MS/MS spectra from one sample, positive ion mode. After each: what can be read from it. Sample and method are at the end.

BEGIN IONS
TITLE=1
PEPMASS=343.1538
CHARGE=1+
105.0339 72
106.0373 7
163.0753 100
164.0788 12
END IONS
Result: [M+H]+ of C20H22O5; best candidate, uncertain: Di(propylene glycol) dibenzoate, CC(COCC(C)OC(=O)c1ccccc1)OC(=O)c1ccccc1. Class: Benzene and substituted derivatives. tR 1.1 min.
Structure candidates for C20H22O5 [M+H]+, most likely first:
  Di(propylene glycol) dibenzoate, CC(COCC(C)OC(=O)c1ccccc1)OC(=O)c1ccccc1: 0.61
  2-(2-benzoyloxypropoxy)propyl benzoate, CC(COC(=O)c1ccccc1)OCC(C)OC(=O)c1ccccc1: 0.11
  3-(3-benzoyloxypropoxy)propyl benzoate, O=C(OCCCOCCCOC(=O)c1ccccc1)c1ccccc1: 0.10
  2-(1-benzoyloxypropan-2-yloxy)propyl benzoate, CC(COC(=O)c1ccccc1)OC(C)COC(=O)c1ccccc1: 0.09
  none of these: 0.09
Peaks:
  105.0339 C7H5O+
  163.0753 C10H11O2+

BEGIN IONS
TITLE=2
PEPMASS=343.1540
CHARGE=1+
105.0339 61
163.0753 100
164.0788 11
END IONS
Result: [M+H]+ of C20H22O5; best candidate, uncertain: Di(propylene glycol) dibenzoate, CC(COCC(C)OC(=O)c1ccccc1)OC(=O)c1ccccc1. Class: Benzene and substituted derivatives. tR 1.9 min.
Structure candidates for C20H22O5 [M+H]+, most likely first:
  Di(propylene glycol) dibenzoate, CC(COCC(C)OC(=O)c1ccccc1)OC(=O)c1ccccc1: 0.61
  2-(2-benzoyloxypropoxy)propyl benzoate, CC(COC(=O)c1ccccc1)OCC(C)OC(=O)c1ccccc1: 0.11
  3-(3-benzoyloxypropoxy)propyl benzoate, O=C(OCCCOCCCOC(=O)c1ccccc1)c1ccccc1: 0.10
  2-(1-benzoyloxypropan-2-yloxy)propyl benzoate, CC(COC(=O)c1ccccc1)OC(C)COC(=O)c1ccccc1: 0.09
  none of these: 0.09
Peaks:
  105.0339 C7H5O+
  163.0753 C10H11O2+

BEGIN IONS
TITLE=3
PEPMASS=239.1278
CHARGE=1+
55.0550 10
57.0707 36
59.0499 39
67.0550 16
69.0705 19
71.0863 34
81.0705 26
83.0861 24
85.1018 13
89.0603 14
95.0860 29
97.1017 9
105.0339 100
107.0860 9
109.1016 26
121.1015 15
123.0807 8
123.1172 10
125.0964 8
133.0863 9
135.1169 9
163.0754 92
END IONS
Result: Ion C13H19O4+, likely [M+H]+ of C13H18O4; structure open. Class: Benzene and substituted derivatives. tR 0.6 min.
Peaks:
  55.0550 C4H7+
  57.0707 C4H9+
  59.0499 C3H7O+
  67.0550 C5H7+
  69.0705 C5H9+
  71.0863 C5H11+
  81.0705 C6H9+
  83.0861 C6H11+
  85.1018 C6H13+
  89.0603 C4H9O2+
  95.0860 C7H11+
  97.1017 C7H13+
  105.0339 C7H5O+
  107.0860 C8H11+
  109.1016 C8H13+
  123.0807 C8H11O+
  123.1172 C9H15+
  125.0964 C8H13O+
  133.0863 C6H13O3+
  135.1169 C10H15+
  163.0754 C10H11O2+ (loss of C3H8O2)

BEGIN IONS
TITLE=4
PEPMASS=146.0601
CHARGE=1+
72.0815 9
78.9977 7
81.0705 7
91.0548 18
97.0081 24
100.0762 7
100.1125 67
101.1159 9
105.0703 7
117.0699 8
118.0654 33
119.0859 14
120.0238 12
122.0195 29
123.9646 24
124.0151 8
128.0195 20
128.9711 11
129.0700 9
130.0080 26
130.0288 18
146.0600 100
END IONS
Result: Ion formula probably C9H8NO+. tR 0.1 min.

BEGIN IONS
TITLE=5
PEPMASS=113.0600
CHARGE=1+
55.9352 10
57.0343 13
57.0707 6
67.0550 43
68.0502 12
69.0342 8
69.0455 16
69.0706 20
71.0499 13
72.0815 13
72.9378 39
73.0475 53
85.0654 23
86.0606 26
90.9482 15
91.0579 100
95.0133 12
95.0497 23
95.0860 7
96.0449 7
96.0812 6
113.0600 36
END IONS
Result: Ion formula probably C6H9O2+. Some main peaks are unassigned, so the spectrum may be mixed. tR 1.0 min.

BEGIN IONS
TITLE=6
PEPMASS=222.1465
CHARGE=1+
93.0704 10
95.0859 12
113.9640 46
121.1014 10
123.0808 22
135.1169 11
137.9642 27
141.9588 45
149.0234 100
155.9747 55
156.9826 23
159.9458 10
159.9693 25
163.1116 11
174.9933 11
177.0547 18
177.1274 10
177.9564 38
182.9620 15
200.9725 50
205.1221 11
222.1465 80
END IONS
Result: Ion formula C11H21NNaO2+; adduct and structure open. This ion alone may not settle the call. Some main peaks are unassigned, so the spectrum may be mixed. tR 0.3 min.

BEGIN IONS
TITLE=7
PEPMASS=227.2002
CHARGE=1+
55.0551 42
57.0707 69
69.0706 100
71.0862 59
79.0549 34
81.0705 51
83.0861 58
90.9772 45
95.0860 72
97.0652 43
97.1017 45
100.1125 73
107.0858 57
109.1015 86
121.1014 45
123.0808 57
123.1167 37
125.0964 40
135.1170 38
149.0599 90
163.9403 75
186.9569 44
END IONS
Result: Tentatively the lipid FA 14:1 (C14H26O2, [M+H]+). tR 0.9 min.
Peaks:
  55.0551 C4H7+
  57.0707 C4H9+
  69.0706 C5H9+
  71.0862 C5H11+
  79.0549 C6H7+
  81.0705 C6H9+
  83.0861 C6H11+
  95.0860 C7H11+
  97.0652 C6H9O+
  97.1017 C7H13+
  107.0858 C8H11+
  109.1015 C8H13+
  123.0808 C8H11O+
  123.1167 C9H15+
  125.0964 C8H13O+

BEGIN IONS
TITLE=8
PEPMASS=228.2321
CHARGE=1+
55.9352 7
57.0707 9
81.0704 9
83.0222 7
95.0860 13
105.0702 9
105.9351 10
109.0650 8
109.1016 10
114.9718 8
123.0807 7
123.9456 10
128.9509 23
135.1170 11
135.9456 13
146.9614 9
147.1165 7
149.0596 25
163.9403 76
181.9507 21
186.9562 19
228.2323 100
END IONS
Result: Ion formula probably C14H30NO+. This spectrum alone may not be enough to confirm it. Some main peaks are unassigned, so the spectrum may be mixed. tR 1.5 min.

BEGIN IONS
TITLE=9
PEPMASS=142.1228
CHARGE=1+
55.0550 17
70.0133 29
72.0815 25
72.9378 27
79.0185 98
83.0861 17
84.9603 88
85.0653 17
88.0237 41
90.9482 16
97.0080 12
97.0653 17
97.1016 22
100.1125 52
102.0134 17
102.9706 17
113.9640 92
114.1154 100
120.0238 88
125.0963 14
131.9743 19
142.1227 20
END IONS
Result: Ion formula probably C8H16NO+. This ion alone may not settle the call. Some main peaks are unassigned, so the spectrum may be mixed. tR 0.3 min.

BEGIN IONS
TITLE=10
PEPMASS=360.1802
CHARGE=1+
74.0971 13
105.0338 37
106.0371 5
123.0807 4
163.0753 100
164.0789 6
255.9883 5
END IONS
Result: [M+NH4]+ of C20H22O5; best candidate, uncertain: Di(propylene glycol) dibenzoate, CC(COCC(C)OC(=O)c1ccccc1)OC(=O)c1ccccc1. Class: Benzene and substituted derivatives. tR 2.4 min.
Structure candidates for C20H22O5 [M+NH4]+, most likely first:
  Di(propylene glycol) dibenzoate, CC(COCC(C)OC(=O)c1ccccc1)OC(=O)c1ccccc1: 0.61
  2-(2-benzoyloxypropoxy)propyl benzoate, CC(COC(=O)c1ccccc1)OCC(C)OC(=O)c1ccccc1: 0.14
  2-(1-benzoyloxypropan-2-yloxy)propyl benzoate, CC(COC(=O)c1ccccc1)OC(C)COC(=O)c1ccccc1: 0.06
  3-(3-benzoyloxypropoxy)propyl benzoate, O=C(OCCCOCCCOC(=O)c1ccccc1)c1ccccc1: 0.04
  none of these: 0.15
Peaks:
  105.0338 C7H5O+
  123.0807 C8H11O+
  163.0753 C10H11O2+

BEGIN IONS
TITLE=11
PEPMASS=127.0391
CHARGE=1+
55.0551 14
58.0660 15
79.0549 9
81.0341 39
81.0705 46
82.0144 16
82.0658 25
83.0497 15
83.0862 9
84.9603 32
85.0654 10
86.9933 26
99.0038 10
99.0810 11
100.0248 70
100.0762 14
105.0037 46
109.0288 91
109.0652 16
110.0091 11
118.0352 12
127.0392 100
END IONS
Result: Ion formula probably C6H7O3+. Some main peaks are unassigned, so the spectrum may be mixed. tR 1.0 min.

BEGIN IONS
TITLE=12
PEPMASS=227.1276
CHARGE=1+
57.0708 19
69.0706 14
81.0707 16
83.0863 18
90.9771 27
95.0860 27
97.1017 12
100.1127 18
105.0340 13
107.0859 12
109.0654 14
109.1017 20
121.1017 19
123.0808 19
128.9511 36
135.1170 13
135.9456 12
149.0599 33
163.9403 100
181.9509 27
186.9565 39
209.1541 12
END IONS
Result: Ion formula C12H19O4+; adduct and structure open. Possibly formed in the source. Some main peaks are unassigned, so the spectrum may be mixed. tR 1.4 min.

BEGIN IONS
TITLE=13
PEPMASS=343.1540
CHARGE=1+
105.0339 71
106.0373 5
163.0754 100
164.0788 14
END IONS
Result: [M+H]+ of C20H22O5; best candidate, uncertain: Di(propylene glycol) dibenzoate, CC(COCC(C)OC(=O)c1ccccc1)OC(=O)c1ccccc1. Class: Benzene and substituted derivatives. tR 0.4 min.
Structure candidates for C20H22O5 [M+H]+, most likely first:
  Di(propylene glycol) dibenzoate, CC(COCC(C)OC(=O)c1ccccc1)OC(=O)c1ccccc1: 0.61
  2-(2-benzoyloxypropoxy)propyl benzoate, CC(COC(=O)c1ccccc1)OCC(C)OC(=O)c1ccccc1: 0.11
  3-(3-benzoyloxypropoxy)propyl benzoate, O=C(OCCCOCCCOC(=O)c1ccccc1)c1ccccc1: 0.10
  2-(1-benzoyloxypropan-2-yloxy)propyl benzoate, CC(COC(=O)c1ccccc1)OC(C)COC(=O)c1ccccc1: 0.09
  none of these: 0.09
Peaks:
  105.0339 C7H5O+
  163.0754 C10H11O2+

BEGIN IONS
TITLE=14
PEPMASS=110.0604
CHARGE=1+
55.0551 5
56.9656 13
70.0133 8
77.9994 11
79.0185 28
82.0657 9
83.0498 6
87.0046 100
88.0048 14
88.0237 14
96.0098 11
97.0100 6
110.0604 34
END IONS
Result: Ion formula probably C6H8NO+. Possibly formed in the source. Some main peaks are unassigned, so the spectrum may be mixed. tR 1.5 min.

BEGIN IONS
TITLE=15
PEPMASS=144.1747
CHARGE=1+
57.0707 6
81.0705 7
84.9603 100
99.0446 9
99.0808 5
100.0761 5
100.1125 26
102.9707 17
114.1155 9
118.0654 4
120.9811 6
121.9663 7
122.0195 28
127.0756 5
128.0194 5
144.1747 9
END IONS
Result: Small ions: 100.1125 C6H14N+. Formula: undetermined. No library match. tR 0.8 min.

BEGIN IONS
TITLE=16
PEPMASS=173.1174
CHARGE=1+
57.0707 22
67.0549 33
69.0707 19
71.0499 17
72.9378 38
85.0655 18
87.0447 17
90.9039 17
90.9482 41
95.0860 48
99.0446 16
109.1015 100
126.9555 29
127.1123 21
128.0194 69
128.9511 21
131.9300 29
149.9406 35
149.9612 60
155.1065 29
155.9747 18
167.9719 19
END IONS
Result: Ion formula C9H17O3+; adduct and structure open. tR 1.0 min.

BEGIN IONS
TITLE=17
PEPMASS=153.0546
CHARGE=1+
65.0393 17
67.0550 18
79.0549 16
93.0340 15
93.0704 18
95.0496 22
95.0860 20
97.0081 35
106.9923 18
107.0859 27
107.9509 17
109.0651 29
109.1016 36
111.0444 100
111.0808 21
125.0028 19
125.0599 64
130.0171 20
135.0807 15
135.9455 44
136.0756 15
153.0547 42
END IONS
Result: Ion C8H9O3+, likely [M+H]+ of C8H8O3; structure open. tR 1.0 min.

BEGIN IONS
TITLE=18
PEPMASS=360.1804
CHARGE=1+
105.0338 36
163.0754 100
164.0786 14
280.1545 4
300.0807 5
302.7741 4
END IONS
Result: [M+NH4]+ of C20H22O5; best candidate, uncertain: Di(propylene glycol) dibenzoate, CC(COCC(C)OC(=O)c1ccccc1)OC(=O)c1ccccc1. Class: Benzene and substituted derivatives. tR 1.7 min.
Structure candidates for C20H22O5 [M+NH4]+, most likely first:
  Di(propylene glycol) dibenzoate, CC(COCC(C)OC(=O)c1ccccc1)OC(=O)c1ccccc1: 0.62
  2-(2-benzoyloxypropoxy)propyl benzoate, CC(COC(=O)c1ccccc1)OCC(C)OC(=O)c1ccccc1: 0.14
  2-(1-benzoyloxypropan-2-yloxy)propyl benzoate, CC(COC(=O)c1ccccc1)OC(C)COC(=O)c1ccccc1: 0.06
  3-(3-benzoyloxypropoxy)propyl benzoate, O=C(OCCCOCCCOC(=O)c1ccccc1)c1ccccc1: 0.04
  none of these: 0.14
Peaks:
  105.0338 C7H5O+
  163.0754 C10H11O2+
  280.1545 C15H22NO4+ (loss of C5H4O)

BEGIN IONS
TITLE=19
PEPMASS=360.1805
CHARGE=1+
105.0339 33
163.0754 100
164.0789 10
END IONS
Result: [M+NH4]+ of C20H22O5; best candidate, uncertain: Di(propylene glycol) dibenzoate, CC(COCC(C)OC(=O)c1ccccc1)OC(=O)c1ccccc1. Class: Benzene and substituted derivatives. tR 0.9 min.
Structure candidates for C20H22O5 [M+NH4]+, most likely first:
  Di(propylene glycol) dibenzoate, CC(COCC(C)OC(=O)c1ccccc1)OC(=O)c1ccccc1: 0.62
  2-(2-benzoyloxypropoxy)propyl benzoate, CC(COC(=O)c1ccccc1)OCC(C)OC(=O)c1ccccc1: 0.14
  2-(1-benzoyloxypropan-2-yloxy)propyl benzoate, CC(COC(=O)c1ccccc1)OC(C)COC(=O)c1ccccc1: 0.06
  3-(3-benzoyloxypropoxy)propyl benzoate, O=C(OCCCOCCCOC(=O)c1ccccc1)c1ccccc1: 0.04
  none of these: 0.14
Peaks:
  105.0339 C7H5O+
  163.0754 C10H11O2+

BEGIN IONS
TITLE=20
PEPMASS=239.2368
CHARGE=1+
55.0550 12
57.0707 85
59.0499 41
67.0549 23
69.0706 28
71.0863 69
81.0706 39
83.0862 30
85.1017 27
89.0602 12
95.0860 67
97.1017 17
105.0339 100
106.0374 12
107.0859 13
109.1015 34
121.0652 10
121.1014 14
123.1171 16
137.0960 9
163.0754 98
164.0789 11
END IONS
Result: Ion formula C16H31O+; adduct and structure open. tR 1.0 min.
Peaks:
  55.0550 C4H7+
  57.0707 C4H9+
  59.0499 C3H7O+
  67.0549 C5H7+
  69.0706 C5H9+
  71.0863 C5H11+
  81.0706 C6H9+
  83.0862 C6H11+
  85.1017 C6H13+
  95.0860 C7H11+
  97.1017 C7H13+
  107.0859 C8H11+
  109.1015 C8H13+
  123.1171 C9H15+

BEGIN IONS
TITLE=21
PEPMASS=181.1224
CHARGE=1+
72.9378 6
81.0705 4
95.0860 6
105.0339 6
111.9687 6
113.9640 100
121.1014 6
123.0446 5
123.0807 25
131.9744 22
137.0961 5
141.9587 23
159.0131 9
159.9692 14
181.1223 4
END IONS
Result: Ion formula probably C11H17O2+. This spectrum alone may not be enough to confirm it. Some main peaks are unassigned, so the spectrum may be mixed. tR 0.3 min.

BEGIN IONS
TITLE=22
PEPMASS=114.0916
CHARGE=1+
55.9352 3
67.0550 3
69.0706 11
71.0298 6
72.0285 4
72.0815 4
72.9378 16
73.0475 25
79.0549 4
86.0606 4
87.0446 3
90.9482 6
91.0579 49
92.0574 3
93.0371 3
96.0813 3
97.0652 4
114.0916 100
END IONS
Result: Ion formula C6H12NO+; adduct and structure open. tR 1.6 min.

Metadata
MS platform: Q Exactive
Study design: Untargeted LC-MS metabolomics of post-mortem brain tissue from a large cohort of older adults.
Sample: run type: blank
Title: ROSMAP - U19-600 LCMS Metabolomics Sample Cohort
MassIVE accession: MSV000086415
